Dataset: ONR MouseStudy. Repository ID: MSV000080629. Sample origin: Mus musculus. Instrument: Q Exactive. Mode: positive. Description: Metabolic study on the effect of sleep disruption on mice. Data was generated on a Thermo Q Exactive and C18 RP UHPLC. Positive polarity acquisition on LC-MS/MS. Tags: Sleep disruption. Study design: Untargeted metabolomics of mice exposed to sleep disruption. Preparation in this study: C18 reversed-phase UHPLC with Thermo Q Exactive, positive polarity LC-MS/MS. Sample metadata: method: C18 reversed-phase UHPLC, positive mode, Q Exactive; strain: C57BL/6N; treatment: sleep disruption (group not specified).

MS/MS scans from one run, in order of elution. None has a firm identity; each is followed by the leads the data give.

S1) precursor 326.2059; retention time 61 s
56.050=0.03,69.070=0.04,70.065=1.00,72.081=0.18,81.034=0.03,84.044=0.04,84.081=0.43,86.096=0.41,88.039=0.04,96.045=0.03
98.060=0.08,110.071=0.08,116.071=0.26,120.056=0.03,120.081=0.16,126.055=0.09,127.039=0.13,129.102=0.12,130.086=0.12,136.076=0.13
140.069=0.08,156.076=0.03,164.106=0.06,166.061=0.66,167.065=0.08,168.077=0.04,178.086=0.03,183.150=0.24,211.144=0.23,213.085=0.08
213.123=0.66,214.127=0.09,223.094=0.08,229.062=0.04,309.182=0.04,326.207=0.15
[M+H]+ of C16H27N3O4; a weak lead is Ile-Pro-Pro, CCC(C)C(N)C(=O)N1CCCC1C(=O)N1CCCC1C(=O)O or something close to it. Likely class: Polypeptides.
Candidates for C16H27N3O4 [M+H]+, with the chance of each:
- Ile-Pro-Pro, CCC(C)C(N)C(=O)N1CCCC1C(=O)N1CCCC1C(=O)O: 0.52
- Leu-Pro-Pro, CC(C)CC(N)C(=O)N1CCCC1C(=O)N1CCCC1C(=O)O: 0.13
- none of these: 0.35
Annotated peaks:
- 70.065 C4H8N+
- 72.081 C4H10N+
- 84.044 C4H6NO+
- 84.081 C5H10N+
- 86.096 C5H12N+
- 98.060 C5H8NO+
- 110.071 C5H8N3+
- 116.071 C5H10NO2+
- 120.081 C8H10N+
- 126.055 C6H8NO2+
- 127.039 C6H7O3+
- 129.102 C6H13N2O+
- 130.086 C6H12NO2+
- 136.076 C8H10NO+
- 164.106 C10H14NO+
- 166.061 C7H8N3O2+
- 183.150 C10H19N2O+
- 211.144 C11H19N2O2+
- 213.123 C10H17N2O3+
- 326.207 precursor

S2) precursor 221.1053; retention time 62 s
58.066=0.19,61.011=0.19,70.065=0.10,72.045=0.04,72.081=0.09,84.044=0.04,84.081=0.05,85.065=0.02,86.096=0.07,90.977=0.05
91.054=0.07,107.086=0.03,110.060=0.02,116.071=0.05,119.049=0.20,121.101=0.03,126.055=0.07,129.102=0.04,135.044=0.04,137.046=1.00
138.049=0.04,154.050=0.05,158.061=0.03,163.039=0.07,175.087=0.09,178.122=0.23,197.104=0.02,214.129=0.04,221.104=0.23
By mass alone: 91.054 C7H7+, 86.096 C5H12N+, 72.081 C4H10N+, 70.065 C4H8N+, 58.066 C3H8N+.

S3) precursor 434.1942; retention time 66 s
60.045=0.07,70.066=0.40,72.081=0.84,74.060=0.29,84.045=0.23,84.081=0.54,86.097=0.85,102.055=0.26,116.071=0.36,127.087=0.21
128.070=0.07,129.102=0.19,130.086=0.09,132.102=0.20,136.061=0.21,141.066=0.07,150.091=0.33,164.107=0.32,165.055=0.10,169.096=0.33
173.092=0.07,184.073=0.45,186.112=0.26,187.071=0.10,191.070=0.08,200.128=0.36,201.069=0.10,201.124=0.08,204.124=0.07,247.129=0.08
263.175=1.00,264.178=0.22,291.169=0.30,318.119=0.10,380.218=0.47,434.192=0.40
By mass alone: 141.066 C6H9N2O2+, 132.102 C6H14NO2+, 116.071 C5H10NO2+, 102.055 C4H8NO2+, 86.097 C5H12N+, 84.081 C5H10N+, 84.045 C4H6NO+, 74.060 C3H8NO+, 72.081 C4H10N+, 70.066 C4H8N+, 60.045 C2H6NO+. Tentative formulas, best first: C18H32N3O7S+, score 0.09.
